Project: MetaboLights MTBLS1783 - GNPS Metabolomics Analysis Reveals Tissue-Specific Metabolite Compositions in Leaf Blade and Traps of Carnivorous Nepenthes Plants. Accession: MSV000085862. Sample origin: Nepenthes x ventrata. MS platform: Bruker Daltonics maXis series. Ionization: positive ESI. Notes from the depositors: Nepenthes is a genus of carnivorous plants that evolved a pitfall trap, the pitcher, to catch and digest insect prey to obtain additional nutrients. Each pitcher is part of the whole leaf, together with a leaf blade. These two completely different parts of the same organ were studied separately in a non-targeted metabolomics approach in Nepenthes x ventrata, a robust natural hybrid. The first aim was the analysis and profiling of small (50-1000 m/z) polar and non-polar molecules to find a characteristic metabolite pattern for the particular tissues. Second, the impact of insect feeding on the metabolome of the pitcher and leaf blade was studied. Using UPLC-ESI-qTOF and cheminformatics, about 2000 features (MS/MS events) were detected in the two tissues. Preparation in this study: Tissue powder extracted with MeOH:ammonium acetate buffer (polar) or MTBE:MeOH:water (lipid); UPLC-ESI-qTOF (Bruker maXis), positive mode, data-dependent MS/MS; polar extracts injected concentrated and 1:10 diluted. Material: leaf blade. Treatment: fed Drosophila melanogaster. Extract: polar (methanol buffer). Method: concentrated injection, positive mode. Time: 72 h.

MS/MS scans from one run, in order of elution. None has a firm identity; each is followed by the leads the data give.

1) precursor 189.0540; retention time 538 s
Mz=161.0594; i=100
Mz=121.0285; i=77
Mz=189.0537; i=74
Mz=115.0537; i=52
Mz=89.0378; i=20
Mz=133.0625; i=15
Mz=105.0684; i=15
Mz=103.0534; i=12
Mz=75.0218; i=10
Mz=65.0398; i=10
Likely Plumbagin, CC1=CC(=O)c2c(O)cccc2C1=O or a close isomer (C11H8O3, [M+H]+). Confidence 0.75.
Peak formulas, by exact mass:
189.0537 C11H9O3+ (precursor)
161.0594 C10H9O2+ loss of CO
121.0285 C7H5O2+ loss of C4H4O
115.0537 C9H7+ loss of C2H2O3
103.0534 C8H7+ loss of C3H2O3
89.0378 C7H5+
Ranked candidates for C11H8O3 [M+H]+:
0.29 Plumbagin, CC1=CC(=O)c2c(O)cccc2C1=O
0.07 Isoplumbagin, CC1=CC(=O)c2cccc(O)c2C1=O
0.64 none of these

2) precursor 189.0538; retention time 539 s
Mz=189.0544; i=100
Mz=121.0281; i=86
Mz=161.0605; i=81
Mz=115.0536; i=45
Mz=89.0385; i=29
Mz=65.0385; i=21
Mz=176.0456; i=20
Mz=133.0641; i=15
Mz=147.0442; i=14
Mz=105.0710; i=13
[M+H]+ of C11H8O3; a weak lead is Plumbagin, CC1=CC(=O)c2c(O)cccc2C1=O or something close to it. Confidence 0.53.
Peak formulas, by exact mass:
189.0544 C11H9O3+ (precursor)
176.0456 C10H8O3+•
147.0442 C9H7O2+ loss of C2H2O
133.0641 C9H9O+ loss of C2O2
121.0281 C7H5O2+ loss of C4H4O
115.0536 C9H7+ loss of C2H2O3
89.0385 C7H5+
65.0385 C5H5+
Ranked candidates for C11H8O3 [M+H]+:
0.32 Plumbagin, CC1=CC(=O)c2c(O)cccc2C1=O
0.07 Isoplumbagin, CC1=CC(=O)c2cccc(O)c2C1=O
0.61 none of these

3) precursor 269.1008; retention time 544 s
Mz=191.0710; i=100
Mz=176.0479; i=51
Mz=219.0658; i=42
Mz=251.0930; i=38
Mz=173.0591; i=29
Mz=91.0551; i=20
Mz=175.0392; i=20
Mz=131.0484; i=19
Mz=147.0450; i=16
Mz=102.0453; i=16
C13H17O6+; most likely C13H16O6 as [M+H]+. No structure assigned. This scan alone may not settle the call. Confidence 0.89.
Peak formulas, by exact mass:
219.0658 C12H11O4+ loss of CH6O2
191.0710 C11H11O3+ loss of C2H6O3
175.0392 C10H7O3+ loss of C3H10O3
173.0591 C11H9O2+ loss of C2H8O4
131.0484 C9H7O+
102.0453 C8H6+•

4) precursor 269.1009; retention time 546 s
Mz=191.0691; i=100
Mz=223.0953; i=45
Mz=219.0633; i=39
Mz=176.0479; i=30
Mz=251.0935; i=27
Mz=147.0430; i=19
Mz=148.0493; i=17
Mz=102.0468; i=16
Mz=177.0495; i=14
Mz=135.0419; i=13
C13H17O6+; most likely C13H16O6 as [M+H]+. No structure assigned. This scan alone may not settle the call. Confidence 0.89.
Peak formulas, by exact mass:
223.0953 C12H15O4+ loss of CH2O2
191.0691 C11H11O3+ loss of C2H6O3
147.0430 C9H7O2+
102.0468 C8H6+•

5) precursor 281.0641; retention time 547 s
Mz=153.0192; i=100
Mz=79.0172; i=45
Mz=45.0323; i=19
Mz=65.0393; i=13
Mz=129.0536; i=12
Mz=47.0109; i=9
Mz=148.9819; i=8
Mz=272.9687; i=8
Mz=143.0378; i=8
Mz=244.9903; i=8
Ion formula C13H13O7+; adduct and structure open. This scan alone may not settle the call.

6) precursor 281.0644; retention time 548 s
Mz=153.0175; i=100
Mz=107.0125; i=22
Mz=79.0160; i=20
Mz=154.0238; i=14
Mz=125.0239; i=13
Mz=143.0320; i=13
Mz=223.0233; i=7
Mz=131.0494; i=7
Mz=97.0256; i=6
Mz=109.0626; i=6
Ion formula C13H13O7+; adduct and structure open. This scan alone may not settle the call. Confidence 0.95.
Peak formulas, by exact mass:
223.0233 C10H7O6+ loss of C3H6O
153.0175 C7H5O4+
131.0494 C9H7O+
125.0239 C6H5O3+

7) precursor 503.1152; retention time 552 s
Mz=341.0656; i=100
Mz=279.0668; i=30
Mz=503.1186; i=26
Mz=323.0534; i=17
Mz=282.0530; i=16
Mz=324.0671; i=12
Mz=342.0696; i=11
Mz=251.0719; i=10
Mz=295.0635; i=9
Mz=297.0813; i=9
Best ion formula, uncertain: C24H23O12+. This scan alone may not settle the call. Confidence 0.74.
Peak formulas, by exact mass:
503.1186 C24H23O12+ (precursor)
341.0656 C18H13O7+
324.0671 C11H16O11+•
323.0534 C18H11O6+
295.0635 C10H15O10+
282.0530 C16H10O5+•
Ranked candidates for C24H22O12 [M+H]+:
0.10 O=C(O)C1=CC2=C(OC3OC(CO)C(O)C(O)C3O)C(c3ccc(O)cc3)Oc3cc(O)cc(c32)O1
0.09 Cc1cc2c(OC3OC(CO)C(O)C(O)C3O)c(-c3cc(O)c(O)c(O)c3)oc3cc(=O)cc(o1)c32
0.81 none of these

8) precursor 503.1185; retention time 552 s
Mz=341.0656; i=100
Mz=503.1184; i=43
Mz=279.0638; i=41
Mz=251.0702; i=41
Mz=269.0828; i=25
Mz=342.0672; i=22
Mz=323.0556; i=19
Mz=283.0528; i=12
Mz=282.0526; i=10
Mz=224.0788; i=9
Best ion formula, uncertain: C24H23O12+. This scan alone may not settle the call. Confidence 0.74.
Peak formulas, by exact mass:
503.1184 C24H23O12+ (precursor)
341.0656 C18H13O7+
323.0556 C18H11O6+
282.0526 C16H10O5+•
279.0638 C17H11O4+
251.0702 C16H11O3+
Ranked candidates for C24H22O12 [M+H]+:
0.10 O=C(O)C1=CC2=C(OC3OC(CO)C(O)C(O)C3O)C(c3ccc(O)cc3)Oc3cc(O)cc(c32)O1
0.09 Cc1cc2c(OC3OC(CO)C(O)C(O)C3O)c(-c3cc(O)c(O)c(O)c3)oc3cc(=O)cc(o1)c32
0.81 none of these

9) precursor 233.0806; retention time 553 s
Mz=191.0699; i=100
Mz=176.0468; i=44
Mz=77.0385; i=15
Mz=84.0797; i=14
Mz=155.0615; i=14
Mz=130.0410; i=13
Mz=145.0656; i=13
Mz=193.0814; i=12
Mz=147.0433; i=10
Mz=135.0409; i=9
Mass differences fit C2H2O to 191.0699. By mass alone: 84.0797 C5H10N+, 77.0385 C6H5+.

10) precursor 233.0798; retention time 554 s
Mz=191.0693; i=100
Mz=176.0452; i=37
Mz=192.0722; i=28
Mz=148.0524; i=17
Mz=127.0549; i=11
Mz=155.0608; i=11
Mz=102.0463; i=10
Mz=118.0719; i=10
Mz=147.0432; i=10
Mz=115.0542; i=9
C13H13O4+; most likely C13H12O4 as [M+H]+. No structure assigned. This scan alone may not settle the call. Confidence 0.92.
Peak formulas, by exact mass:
191.0693 C11H11O3+ loss of C2H2O
148.0524 C9H8O2+•
147.0432 C9H7O2+ loss of C4H6O2
127.0549 C10H7+
115.0542 C9H7+
102.0463 C8H6+•

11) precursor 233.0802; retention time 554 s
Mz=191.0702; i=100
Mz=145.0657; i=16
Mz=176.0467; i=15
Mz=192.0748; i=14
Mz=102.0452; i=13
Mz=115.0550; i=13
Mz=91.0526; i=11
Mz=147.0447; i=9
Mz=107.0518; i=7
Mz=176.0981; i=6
C13H13O4+; most likely C13H12O4 as [M+H]+. No structure assigned. This scan alone may not settle the call. Confidence 0.89.
Peak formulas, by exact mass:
191.0702 C11H11O3+ loss of C2H2O
176.0467 C10H8O3+•
147.0447 C9H7O2+ loss of C4H6O2
115.0550 C9H7+
102.0452 C8H6+•

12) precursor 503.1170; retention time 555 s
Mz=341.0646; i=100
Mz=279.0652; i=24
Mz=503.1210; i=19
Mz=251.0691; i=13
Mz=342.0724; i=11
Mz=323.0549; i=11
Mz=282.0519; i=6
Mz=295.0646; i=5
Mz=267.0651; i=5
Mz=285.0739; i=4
Best ion formula, uncertain: C24H23O12+. This scan alone may not settle the call. Confidence 0.74.
Peak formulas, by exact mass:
503.1210 C24H23O12+ (precursor)
342.0724 C18H14O7+•
341.0646 C18H13O7+
323.0549 C18H11O6+
295.0646 C10H15O10+
279.0652 C17H11O4+
267.0651 C16H11O4+
251.0691 C16H11O3+
Ranked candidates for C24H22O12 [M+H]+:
0.10 O=C(O)C1=CC2=C(OC3OC(CO)C(O)C(O)C3O)C(c3ccc(O)cc3)Oc3cc(O)cc(c32)O1
0.09 Cc1cc2c(OC3OC(CO)C(O)C(O)C3O)c(-c3cc(O)c(O)c(O)c3)oc3cc(=O)cc(o1)c32
0.81 none of these

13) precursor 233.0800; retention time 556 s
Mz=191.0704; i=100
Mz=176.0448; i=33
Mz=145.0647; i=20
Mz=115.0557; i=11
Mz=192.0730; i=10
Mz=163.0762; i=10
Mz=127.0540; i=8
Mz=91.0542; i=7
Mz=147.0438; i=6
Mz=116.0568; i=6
C13H13O4+; most likely C13H12O4 as [M+H]+. No structure assigned. This scan alone may not settle the call. Confidence 0.92.
Peak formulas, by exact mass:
191.0704 C11H11O3+ loss of C2H2O
147.0438 C9H7O2+ loss of C4H6O2
145.0647 C10H9O+ loss of C3H4O3
127.0540 C10H7+
91.0542 C7H7+

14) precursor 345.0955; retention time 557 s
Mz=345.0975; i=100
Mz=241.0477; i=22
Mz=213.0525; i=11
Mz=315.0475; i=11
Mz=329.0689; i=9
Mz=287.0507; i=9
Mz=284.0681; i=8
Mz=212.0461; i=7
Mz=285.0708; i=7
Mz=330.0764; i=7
[M+H]+ of C18H16O7; a weak lead is Pachypodol, COc1cc(O)c2c(=O)c(OC)c(-c3ccc(O)c(OC)c3)oc2c1 or something close to it.

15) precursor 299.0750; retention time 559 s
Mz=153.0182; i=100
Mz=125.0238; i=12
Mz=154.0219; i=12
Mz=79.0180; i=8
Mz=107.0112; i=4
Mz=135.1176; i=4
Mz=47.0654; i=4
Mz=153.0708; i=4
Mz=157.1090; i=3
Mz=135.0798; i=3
C13H15O8+; most likely C13H14O8 as [M+H]+. No structure assigned. This scan alone may not settle the call. Confidence 0.74.
Peak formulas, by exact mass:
153.0182 C7H5O4+
125.0238 C6H5O3+
79.0180 C5H3O+

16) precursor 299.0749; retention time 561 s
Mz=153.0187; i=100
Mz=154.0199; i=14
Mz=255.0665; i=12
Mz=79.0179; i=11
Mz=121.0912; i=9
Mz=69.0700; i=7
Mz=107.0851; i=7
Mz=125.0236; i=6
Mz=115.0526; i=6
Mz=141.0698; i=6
C13H15O8+; most likely C13H14O8 as [M+H]+. No structure assigned. This scan alone may not settle the call. Confidence 0.74.
Peak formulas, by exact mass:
153.0187 C7H5O4+
141.0698 C11H9+
125.0236 C6H5O3+
107.0851 C8H11+
79.0179 C5H3O+
69.0700 C5H9+

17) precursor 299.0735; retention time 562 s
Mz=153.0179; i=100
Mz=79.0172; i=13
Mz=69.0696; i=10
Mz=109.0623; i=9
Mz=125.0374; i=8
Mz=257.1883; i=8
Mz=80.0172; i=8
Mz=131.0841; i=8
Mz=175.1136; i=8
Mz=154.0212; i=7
Best ion formula, uncertain: C13H15O8+. Confidence 0.73.
Peak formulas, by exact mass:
153.0179 C7H5O4+
79.0172 C5H3O+
69.0696 C5H9+

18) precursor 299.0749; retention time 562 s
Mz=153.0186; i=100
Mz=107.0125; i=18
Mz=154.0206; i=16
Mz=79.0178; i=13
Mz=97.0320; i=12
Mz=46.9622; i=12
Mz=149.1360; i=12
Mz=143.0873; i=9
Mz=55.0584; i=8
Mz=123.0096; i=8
C13H15O8+; most likely C13H14O8 as [M+H]+. No structure assigned. Confidence 0.72.
Peak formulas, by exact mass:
153.0186 C7H5O4+
79.0178 C5H3O+

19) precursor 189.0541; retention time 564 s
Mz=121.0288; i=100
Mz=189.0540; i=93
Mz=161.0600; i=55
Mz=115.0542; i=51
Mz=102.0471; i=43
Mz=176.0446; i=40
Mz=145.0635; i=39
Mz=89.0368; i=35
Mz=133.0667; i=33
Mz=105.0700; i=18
Tentatively Plumbagin, CC1=CC(=O)c2c(O)cccc2C1=O (C11H8O3, [M+H]+). Likely class: Naphthalenes. This scan alone may not settle the call. Confidence 0.55.
Peak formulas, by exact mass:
189.0540 C11H9O3+ (precursor)
161.0600 C10H9O2+ loss of CO
145.0635 C10H9O+ loss of CO2
121.0288 C7H5O2+ loss of C4H4O
115.0542 C9H7+ loss of C2H2O3
105.0700 C8H9+ loss of C3O3
102.0471 C8H6+•
Ranked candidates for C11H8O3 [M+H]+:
0.55 Plumbagin, CC1=CC(=O)c2c(O)cccc2C1=O
0.06 Isoplumbagin, CC1=CC(=O)c2cccc(O)c2C1=O
0.39 none of these

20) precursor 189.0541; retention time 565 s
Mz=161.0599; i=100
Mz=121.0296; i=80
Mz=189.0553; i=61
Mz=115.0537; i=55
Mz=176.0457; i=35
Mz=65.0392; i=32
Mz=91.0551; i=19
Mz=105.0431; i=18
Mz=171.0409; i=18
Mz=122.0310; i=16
Tentatively Plumbagin, CC1=CC(=O)c2c(O)cccc2C1=O (C11H8O3, [M+H]+). Likely class: Naphthalenes. This scan alone may not settle the call. Confidence 0.55.
Peak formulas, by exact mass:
189.0553 C11H9O3+ (precursor)
176.0457 C10H8O3+•
161.0599 C10H9O2+ loss of CO
115.0537 C9H7+ loss of C2H2O3
91.0551 C7H7+ loss of C4H2O3
65.0392 C5H5+
Ranked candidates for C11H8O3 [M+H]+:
0.55 Plumbagin, CC1=CC(=O)c2c(O)cccc2C1=O
0.06 Isoplumbagin, CC1=CC(=O)c2cccc(O)c2C1=O
0.39 none of these

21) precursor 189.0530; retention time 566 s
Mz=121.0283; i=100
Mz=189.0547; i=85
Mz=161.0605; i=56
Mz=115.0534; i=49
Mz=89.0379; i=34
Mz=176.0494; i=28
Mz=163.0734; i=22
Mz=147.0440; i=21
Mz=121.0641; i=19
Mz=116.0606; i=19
[M+H]+ of C11H8O3; a weak lead is Plumbagin, CC1=CC(=O)c2c(O)cccc2C1=O or something close to it. Confidence 0.52.
Peak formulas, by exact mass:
189.0547 C11H9O3+ (precursor)
147.0440 C9H7O2+ loss of C2H2O
121.0283 C7H5O2+ loss of C4H4O
115.0534 C9H7+ loss of C2H2O3
89.0379 C7H5+
Ranked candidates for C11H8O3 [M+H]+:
0.31 Plumbagin, CC1=CC(=O)c2c(O)cccc2C1=O
0.07 Isoplumbagin, CC1=CC(=O)c2cccc(O)c2C1=O
0.62 none of these

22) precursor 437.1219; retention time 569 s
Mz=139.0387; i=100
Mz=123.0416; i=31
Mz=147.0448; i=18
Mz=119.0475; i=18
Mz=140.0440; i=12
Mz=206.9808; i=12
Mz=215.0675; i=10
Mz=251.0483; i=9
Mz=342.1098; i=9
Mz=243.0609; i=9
C24H21O8+; most likely C24H20O8 as [M+H]+. No structure assigned. This scan alone may not settle the call. Confidence 0.75.
Peak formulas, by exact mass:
139.0387 C7H7O3+

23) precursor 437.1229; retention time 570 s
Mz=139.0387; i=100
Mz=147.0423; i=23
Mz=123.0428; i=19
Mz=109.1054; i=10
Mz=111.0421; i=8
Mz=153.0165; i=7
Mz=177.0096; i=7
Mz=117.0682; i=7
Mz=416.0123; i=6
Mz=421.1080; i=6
C24H21O8+; most likely C24H20O8 as [M+H]+. No structure assigned. This scan alone may not settle the call. Confidence 0.75.
Peak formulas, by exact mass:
139.0387 C7H7O3+
123.0428 C7H7O2+

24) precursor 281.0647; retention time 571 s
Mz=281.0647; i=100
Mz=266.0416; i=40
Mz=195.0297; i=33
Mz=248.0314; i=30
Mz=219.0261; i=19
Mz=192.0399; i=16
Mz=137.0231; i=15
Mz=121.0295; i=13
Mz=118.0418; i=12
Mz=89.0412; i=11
Best ion formula, uncertain: C13H13O7+.

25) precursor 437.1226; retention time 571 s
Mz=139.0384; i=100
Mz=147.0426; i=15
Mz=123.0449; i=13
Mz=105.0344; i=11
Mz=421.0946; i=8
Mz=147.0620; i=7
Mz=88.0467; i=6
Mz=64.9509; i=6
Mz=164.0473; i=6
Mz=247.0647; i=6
C24H21O8+; most likely C24H20O8 as [M+H]+. No structure assigned. This scan alone may not settle the call. Confidence 0.75.
Peak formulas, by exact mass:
139.0384 C7H7O3+

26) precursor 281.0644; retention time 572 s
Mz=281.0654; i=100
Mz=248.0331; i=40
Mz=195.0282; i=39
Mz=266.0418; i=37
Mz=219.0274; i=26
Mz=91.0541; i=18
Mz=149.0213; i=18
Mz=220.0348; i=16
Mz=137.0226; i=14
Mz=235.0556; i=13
Best ion formula, uncertain: C13H13O7+. This scan alone may not settle the call.

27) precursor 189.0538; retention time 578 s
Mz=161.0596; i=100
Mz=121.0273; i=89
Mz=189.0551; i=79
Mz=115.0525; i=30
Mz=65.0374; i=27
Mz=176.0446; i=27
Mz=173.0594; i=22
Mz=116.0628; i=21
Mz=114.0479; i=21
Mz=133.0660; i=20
[M+H]+ of C11H8O3; a weak lead is Plumbagin, CC1=CC(=O)c2c(O)cccc2C1=O or something close to it. Confidence 0.51.
Peak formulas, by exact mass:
189.0551 C11H9O3+ (precursor)
161.0596 C10H9O2+ loss of CO
121.0273 C7H5O2+ loss of C4H4O
116.0628 C9H8+•
Ranked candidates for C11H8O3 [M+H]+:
0.31 Plumbagin, CC1=CC(=O)c2c(O)cccc2C1=O
0.07 Isoplumbagin, CC1=CC(=O)c2cccc(O)c2C1=O
0.62 none of these

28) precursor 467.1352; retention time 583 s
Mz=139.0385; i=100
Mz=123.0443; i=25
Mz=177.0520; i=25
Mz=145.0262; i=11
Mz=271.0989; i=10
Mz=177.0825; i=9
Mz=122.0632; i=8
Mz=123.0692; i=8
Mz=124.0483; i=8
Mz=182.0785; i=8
By mass alone: 123.0443 C7H7O2+. Candidate ion formulas, none certain: C23H23N4O5S+, score 0.12.

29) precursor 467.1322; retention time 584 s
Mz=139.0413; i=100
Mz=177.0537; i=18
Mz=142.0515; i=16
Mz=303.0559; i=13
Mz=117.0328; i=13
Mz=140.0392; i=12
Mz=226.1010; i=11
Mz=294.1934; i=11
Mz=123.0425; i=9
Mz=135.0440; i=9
Best ion formula, uncertain: C25H23O9+. This scan alone may not settle the call. Some main peaks are unassigned, so the spectrum may be mixed.

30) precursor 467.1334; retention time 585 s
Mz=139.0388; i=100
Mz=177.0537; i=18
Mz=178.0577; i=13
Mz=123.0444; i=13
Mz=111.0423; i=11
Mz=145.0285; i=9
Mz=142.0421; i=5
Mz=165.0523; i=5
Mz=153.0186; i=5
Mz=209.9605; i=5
Best ion formula, uncertain: C25H23O9+. This scan alone may not settle the call. Confidence 0.79.
Peak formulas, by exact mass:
177.0537 C10H9O3+
153.0186 C7H5O4+
145.0285 C9H5O2+
139.0388 C7H7O3+
123.0444 C7H7O2+

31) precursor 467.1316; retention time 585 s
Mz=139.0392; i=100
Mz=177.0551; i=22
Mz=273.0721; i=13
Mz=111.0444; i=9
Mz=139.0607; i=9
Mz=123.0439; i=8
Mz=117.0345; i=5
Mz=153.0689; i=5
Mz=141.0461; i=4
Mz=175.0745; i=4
Likely COc1cc(C=CC(=O)OC2Cc3c(O)cc(O)cc3OC2c2ccc(O)c(O)c2)ccc1O (C25H22O9, [M+H]+). Confidence 0.72.
Peak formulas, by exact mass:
177.0551 C10H9O3+ feruloyl acylium
175.0745 C11H11O2+
153.0689 C12H9+
139.0607 C4H11O5+
139.0392 C7H7O3+
123.0439 C7H7O2+ from *c1ccc(O)c(OC)c1
111.0444 C6H7O2+ from *c1ccc(O)c(O)c1
Ranked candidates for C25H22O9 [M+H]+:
0.72 COc1cc(C=CC(=O)OC2Cc3c(O)cc(O)cc3OC2c2ccc(O)c(O)c2)ccc1O
0.28 none of these

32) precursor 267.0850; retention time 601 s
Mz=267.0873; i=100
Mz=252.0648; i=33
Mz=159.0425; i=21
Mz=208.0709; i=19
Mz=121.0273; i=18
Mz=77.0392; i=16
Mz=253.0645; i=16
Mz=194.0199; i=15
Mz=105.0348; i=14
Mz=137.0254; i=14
Mass differences fit C6H10O4 to 121.0273. By mass alone: 77.0392 C6H5+.

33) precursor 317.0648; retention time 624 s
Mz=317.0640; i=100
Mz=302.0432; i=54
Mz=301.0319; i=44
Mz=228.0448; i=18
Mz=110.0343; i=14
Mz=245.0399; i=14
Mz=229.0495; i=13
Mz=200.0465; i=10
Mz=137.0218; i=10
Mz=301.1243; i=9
Ion formula C16H13O7+; adduct and structure open.

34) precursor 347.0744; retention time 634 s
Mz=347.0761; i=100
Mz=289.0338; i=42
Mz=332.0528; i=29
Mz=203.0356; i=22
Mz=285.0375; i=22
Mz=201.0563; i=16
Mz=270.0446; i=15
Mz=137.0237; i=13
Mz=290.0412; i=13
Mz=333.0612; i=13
[M+H]+ of C17H14O8; a weak lead is Axillarin, COc1c(O)cc2oc(-c3ccc(O)c(O)c3)c(OC)c(=O)c2c1O or something close to it.
